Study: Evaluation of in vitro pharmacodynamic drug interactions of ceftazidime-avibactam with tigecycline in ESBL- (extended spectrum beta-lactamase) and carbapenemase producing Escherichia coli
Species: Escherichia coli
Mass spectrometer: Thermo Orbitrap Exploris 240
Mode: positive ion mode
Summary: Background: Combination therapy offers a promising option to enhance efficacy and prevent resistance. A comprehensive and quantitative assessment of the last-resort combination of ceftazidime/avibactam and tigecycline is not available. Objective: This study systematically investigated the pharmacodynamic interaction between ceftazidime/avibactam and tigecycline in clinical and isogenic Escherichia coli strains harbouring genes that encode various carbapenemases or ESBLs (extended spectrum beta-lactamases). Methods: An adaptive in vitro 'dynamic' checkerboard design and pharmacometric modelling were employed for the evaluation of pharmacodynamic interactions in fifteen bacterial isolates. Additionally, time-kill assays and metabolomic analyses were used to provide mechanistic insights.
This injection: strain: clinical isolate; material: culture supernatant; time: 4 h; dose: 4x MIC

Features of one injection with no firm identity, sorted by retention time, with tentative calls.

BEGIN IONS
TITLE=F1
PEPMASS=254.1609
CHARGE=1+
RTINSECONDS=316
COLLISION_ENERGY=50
195.1127 100 C10H15N2O2+ loss of CH5N3
254.1611 26 C11H20N5O2+ (precursor)
167.1179 26 C9H15N2O+ loss of C2H5N3O
70.0650 23 C4H8N+
125.0708 23 C6H9N2O+
98.0599 19 C5H8NO+
194.1285 11 C10H16N3O+ loss of CH4N2O
END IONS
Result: [M+H]+ of C11H19N5O2; a weak lead is Verpacamide A, NC(N)=NCCCC1NC(=O)C2CCCN2C1=O or something close to it.
Chance of each structure for C11H19N5O2 [M+H]+: Verpacamide A, NC(N)=NCCCC1NC(=O)C2CCCN2C1=O, p=59%; something else, p=41%

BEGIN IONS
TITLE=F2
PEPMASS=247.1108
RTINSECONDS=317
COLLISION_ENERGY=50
70.0650 100 C4H8N+
56.0494 9 C3H6N+
116.0705 8 C5H10NO2+
61.0105 6 C2H5S+
104.0530 5 C4H10NS+
END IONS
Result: [M+H]+ of C10H18N2O3S; probably Methionylproline, CSCCC(N)C(=O)N1CCCC1C(=O)O or a near isomer.
Chance of each structure for C10H18N2O3S [M+H]+: Methionylproline, CSCCC(N)C(=O)N1CCCC1C(=O)O, p=73%; Prolyl-Methionine, CSCCC(NC(=O)C1CCCN1)C(=O)O, p=4%; something else, p=23%

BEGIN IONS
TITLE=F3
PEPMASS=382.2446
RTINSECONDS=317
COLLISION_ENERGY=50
110.0711 100 C5H8N3+
251.1500 14 C12H19N4O2+
223.1553 12 C11H19N4O+
178.1340 11 C10H16N3+
166.0608 10 C7H8N3O2+
269.1612 9 C12H21N4O3+
86.0964 9 C5H12N+
234.1234 8 C12H16N3O2+
95.0603 6 C5H7N2+
93.0446 5 C5H5N2+
83.0601 5 C4H7N2+
156.0770 4 C6H10N3O2+
END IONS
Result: [M+H]+ of C18H31N5O4; a weak lead is CCC(C)C(N)C(=O)NC(Cc1cnc[nH]1)C(=O)NC(CC(C)C)C(=O)O or something close to it.
Chance of each structure for C18H31N5O4 [M+H]+: CC(C)CC(N)C(=O)NC(Cc1cnc[nH]1)C(=O)NC(CC(C)C)C(=O)O, p=15%; CCC(C)C(NC(=O)C(Cc1cnc[nH]1)NC(=O)C(N)CC(C)C)C(=O)O, p=9%; CCC(C)C(N)C(=O)NC(Cc1cnc[nH]1)C(=O)NC(CC(C)C)C(=O)O, p=5%; CCC(C)C(N)C(=O)NC(Cc1cnc[nH]1)C(=O)NC(C(=O)O)C(C)CC, p=4%; something else, p=67%

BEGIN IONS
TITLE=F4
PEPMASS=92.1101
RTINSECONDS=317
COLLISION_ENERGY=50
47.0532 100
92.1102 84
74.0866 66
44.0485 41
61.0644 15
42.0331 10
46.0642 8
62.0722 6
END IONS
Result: Losses from the precursor: C2H7N to 47.0532.

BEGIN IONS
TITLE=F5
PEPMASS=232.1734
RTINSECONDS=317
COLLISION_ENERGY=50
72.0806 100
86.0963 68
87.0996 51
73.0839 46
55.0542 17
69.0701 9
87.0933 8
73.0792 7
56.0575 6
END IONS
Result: [M+H]+ of C11H22N2O3; a weak lead is ValylIsoleucine, CCC(C)C(NC(=O)C(N)C(C)C)C(=O)O or something close to it. What was isolated is the M+1 isotope of that ion.

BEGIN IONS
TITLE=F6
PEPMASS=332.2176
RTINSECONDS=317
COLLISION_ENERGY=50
91.0541 100 C7H7+
58.0650 38 C3H8N+
240.2684 26
86.0962 22 C5H12N+
74.0599 7 C3H8NO+
72.0805 5 C4H10N+
187.1443 5 C9H19N2O2+
END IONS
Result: C15H30N3O5+; most likely C15H29N3O5 as [M+H]+. No structure assigned. A better scan would help confirm this. The spectrum may be mixed.
Chance of each structure for C15H29N3O5 [M+H]+: Ile-Thr-Val, CCC(C)C(N)C(=O)NC(C(=O)NC(C(=O)O)C(C)C)C(C)O, p=45%; Leu-Thr-Val, CC(C)CC(N)C(=O)NC(C(=O)NC(C(=O)O)C(C)C)C(C)O, p=7%; something else, p=48%

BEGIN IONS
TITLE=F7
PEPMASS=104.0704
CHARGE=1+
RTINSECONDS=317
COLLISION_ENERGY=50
56.0494 100 C3H6N+ loss of CH4O2
61.0105 66
60.0807 29 C3H10N+ loss of CO2
87.0440 26 C4H7O2+ loss of NH3
58.0650 21 C3H8N+ loss of CH2O2
45.0335 17 C2H5O+ loss of C2H5NO
43.0178 8 C2H3O+ loss of C2H7NO
57.0337 8 C3H5O+ loss of CH5NO
69.0336 7 C4H5O+ loss of H2O + NH3
86.0599 6 C4H8NO+ loss of H2O
104.0705 6 C4H10NO2+ (precursor)
49.0276 4 CH5O2+ loss of C3H5N
END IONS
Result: C4H10NO2+; most likely C4H9NO2 as [M+H]+. No structure assigned.
Chance of each structure for C4H9NO2 [M+H]+: (3-aminooxetan-3-yl)methanol, NC1(CO)COC1, p=11%; something else, p=89%

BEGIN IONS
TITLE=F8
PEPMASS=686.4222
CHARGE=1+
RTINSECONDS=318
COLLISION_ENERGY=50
213.1235 100 C10H17N2O3+
116.0708 27 C5H10NO2+
72.0807 26 C4H10N+
259.1451 16
336.9697 10
580.5623 9
503.1531 9
372.3776 9
END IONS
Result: Best ion formula, uncertain: C35H56N7O7+.

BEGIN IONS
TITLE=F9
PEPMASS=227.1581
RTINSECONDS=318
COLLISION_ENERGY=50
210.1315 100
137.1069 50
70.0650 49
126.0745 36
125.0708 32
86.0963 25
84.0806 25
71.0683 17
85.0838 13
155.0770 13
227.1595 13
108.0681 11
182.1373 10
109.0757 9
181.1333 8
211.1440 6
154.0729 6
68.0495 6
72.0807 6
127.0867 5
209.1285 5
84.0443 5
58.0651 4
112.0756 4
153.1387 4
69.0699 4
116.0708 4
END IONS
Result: C11H20N3O2+; most likely C11H19N3O2 as [M+H]+. No structure assigned. Class: Carboxylic acids and derivatives. What was isolated is the M+1 isotope of that ion.

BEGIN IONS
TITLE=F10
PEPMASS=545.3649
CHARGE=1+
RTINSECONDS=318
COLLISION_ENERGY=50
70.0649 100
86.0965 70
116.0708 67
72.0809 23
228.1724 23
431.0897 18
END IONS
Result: Small ions: 116.0708 C5H10NO2+, 86.0965 C5H12N+, 72.0809 C4H10N+, 70.0649 C4H8N+. Often a marker: 86.0965 (leucine or isoleucine immonium), 70.0649 (proline immonium); isomers are possible.

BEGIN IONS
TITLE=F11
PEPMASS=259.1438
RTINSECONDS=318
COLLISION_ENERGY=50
91.0541 100 C7H7+
120.0807 62 C8H10N+
84.0807 41 C5H10N+
259.1440 28 C15H19N2O2+ (precursor)
175.0862 27 C10H11N2O+ loss of C5H8O
112.0756 15 C6H10NO+
231.1495 14 C14H19N2O+ loss of CO
186.1275 12 C13H16N+ loss of C2H3NO2
130.0653 11 C9H8N+
113.0345 11 C4H5N2O2+
67.0541 9 C5H7+
203.0823 6
85.0396 5 C3H5N2O+
147.0910 4 C9H11N2+
END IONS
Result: C15H19N2O2+; most likely C15H18N2O2 as [M+H]+. No structure assigned.

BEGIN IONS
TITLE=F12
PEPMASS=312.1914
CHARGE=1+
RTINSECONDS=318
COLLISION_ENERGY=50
70.0650 100 C4H8N+
169.1334 24 C9H17N2O+
116.0705 11 C5H10NO2+
72.0807 6 C4H10N+
END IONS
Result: [M+H]+ of C15H25N3O4; a weak lead is Pro-Val-Pro, CC(C)C(NC(=O)C1CCCN1)C(=O)N1CCCC1C(=O)O or something close to it.
Chance of each structure for C15H25N3O4 [M+H]+: Pro-Val-Pro, CC(C)C(NC(=O)C1CCCN1)C(=O)N1CCCC1C(=O)O, p=64%; Val-pro-pro, CC(C)C(N)C(=O)N1CCCC1C(=O)N1CCCC1C(=O)O, p=6%; something else, p=30%

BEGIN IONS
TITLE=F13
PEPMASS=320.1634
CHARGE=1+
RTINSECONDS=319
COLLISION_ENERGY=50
86.0963 100 C5H12N+
172.1152 81 C9H18NS+
217.1368 67 C10H21N2OS+
104.0527 58 C4H10NS+
56.0494 57 C3H6N+
61.0105 57 C2H5S+
71.0853 15 C5H11+
69.0697 13 C5H9+
189.1231 11 C8H17N2O3+
124.1117 10 C8H14N+
89.0420 4 C4H9S+
169.1330 4 C9H17N2O+
END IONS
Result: [M+H]+ of C13H25N3O4S; a weak lead is Met-Leu-Gly, CSCCC(N)C(=O)NC(CC(C)C)C(=O)NCC(=O)O or something close to it. Class: Carboxylic acids and derivatives.
Chance of each structure for C13H25N3O4S [M+H]+: Met-Leu-Gly, CSCCC(N)C(=O)NC(CC(C)C)C(=O)NCC(=O)O, p=18%; Met-Ile-Gly, CCC(C)C(NC(=O)C(N)CCSC)C(=O)NCC(=O)O, p=11%; something else, p=71%

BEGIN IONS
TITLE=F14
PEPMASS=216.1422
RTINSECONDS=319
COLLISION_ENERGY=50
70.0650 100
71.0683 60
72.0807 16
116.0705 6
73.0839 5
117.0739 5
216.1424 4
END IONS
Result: [M+H]+ of C10H18N2O3; probably H-Pro-Val-OH, CC(C)C(NC(=O)C1CCCN1)C(=O)O or a near isomer. What was isolated is the M+1 isotope of that ion.

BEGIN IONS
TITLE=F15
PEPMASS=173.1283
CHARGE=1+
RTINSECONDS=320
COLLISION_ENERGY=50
128.1068 100 C7H14NO+ loss of CH3NO
86.0963 81 C5H12N+ loss of C3H5NO2
44.0494 69 C2H6N+
60.0443 66 C2H6NO+
87.0552 61 C3H7N2O+ loss of C5H10O
56.0494 39 C3H6N+
110.0963 32 C7H12N+ loss of CH5NO2
58.0650 28 C3H8N+
72.0806 28 C4H10N+
101.0710 27 C4H9N2O+ loss of C4H8O
84.0444 21 C4H6NO+ loss of C4H11NO
72.0442 17 C3H6NO+
55.0542 16 C4H7+
70.0287 15 C3H4NO+
173.1287 15 C8H17N2O2+ (precursor)
74.0599 14 C3H8NO+ loss of C5H9NO
45.0334 13 C2H5O+
108.0812 13 C7H10N+ loss of CH7NO2
69.0699 12 C5H9+
70.0651 12 C4H8N+
112.1124 12 C7H14N+ loss of CH3NO2
42.0338 11 C2H4N+
61.0104 11
54.0337 10 C3H4N+
73.0397 8 C2H5N2O+
71.0727 8
84.0807 8 C5H10N+ loss of C3H7NO2
68.0496 8 C4H6N+
END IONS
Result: C8H17N2O2+; most likely C8H16N2O2 as [M+H]+. No structure assigned.

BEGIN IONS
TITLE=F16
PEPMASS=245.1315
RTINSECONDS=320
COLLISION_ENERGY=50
86.0963 100 C5H12N+
61.0105 17 C2H5S+
172.1153 14 C9H18NS+ loss of C2H3NO2
56.0494 11 C3H6N+
69.0698 10 C5H9+
104.0527 10 C4H10NS+
70.0649 5 C4H8N+
71.0855 4 C5H11+
END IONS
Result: C11H21N2O2S+; most likely C11H20N2O2S as [M+H]+. No structure assigned. The spectrum may be mixed.
Chance of each structure for C11H20N2O2S [M+H]+: 3-butan-2-yl-6-(2-methylsulfanylethyl)piperazine-2,5-dione, CCC(C)C1NC(=O)C(CCSC)NC1=O (in silico), p=8%; cyclo(L-leucyl-methionyl), CSCCC1NC(=O)C(CC(C)C)NC1=O, p=5%; something else, p=87%

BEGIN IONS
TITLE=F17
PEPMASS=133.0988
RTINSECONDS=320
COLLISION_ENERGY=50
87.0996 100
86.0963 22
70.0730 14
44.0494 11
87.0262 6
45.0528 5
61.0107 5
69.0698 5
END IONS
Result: Small ions: 86.0963 C5H12N+, 44.0494 C2H6N+. Often a marker: 86.0963 (leucine or isoleucine immonium); isomers are possible. The spectrum may be mixed.

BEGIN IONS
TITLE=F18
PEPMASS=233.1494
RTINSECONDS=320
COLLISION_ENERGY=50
74.0599 100 C3H8NO+
86.0963 43 C5H12N+
56.0494 29 C3H6N+
132.1018 12 C6H14NO2+
72.0808 7 C4H10N+
187.1445 7 C9H19N2O2+ loss of CH2O2
END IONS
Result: C10H21N2O4+; most likely C10H20N2O4 as [M+H]+. No structure assigned.
Chance of each structure for C10H20N2O4 [M+H]+: Threonylleucine, CC(C)CC(NC(=O)C(N)C(C)O)C(=O)O, p=30%; Thr-Ile, CCC(C)C(NC(=O)C(N)C(C)O)C(=O)O, p=10%; something else, p=60%

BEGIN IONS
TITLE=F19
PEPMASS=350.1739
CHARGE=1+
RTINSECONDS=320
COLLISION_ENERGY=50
173.1283 100 C8H17N2O2+
72.0807 84 C4H10N+
74.0599 43 C3H8NO+
101.0708 28 C4H9N2O+
128.1070 28 C7H14NO+
56.0494 23 C3H6N+
84.0442 11 C4H6NO+
55.0543 9 C4H7+
129.1024 9 C6H13N2O+
110.0963 9 C7H12N+
58.0651 7 C3H8N+
150.0589 7 C5H12NO2S+
104.0530 6 C4H10NS+
201.1233 5 C9H17N2O3+
133.0319 4 C5H9O2S+
END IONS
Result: [M+H]+ of C14H27N3O5S; a weak lead is Thr-Val-Met, CSCCC(NC(=O)C(NC(=O)C(N)C(C)O)C(C)C)C(=O)O or something close to it. Class: Carboxylic acids and derivatives.
Chance of each structure for C14H27N3O5S [M+H]+: Thr-Val-Met, CSCCC(NC(=O)C(NC(=O)C(N)C(C)O)C(C)C)C(=O)O, p=68%; Val-Thr-Met, CSCCC(NC(=O)C(NC(=O)C(N)C(C)C)C(C)O)C(=O)O, p=5%; something else, p=27%
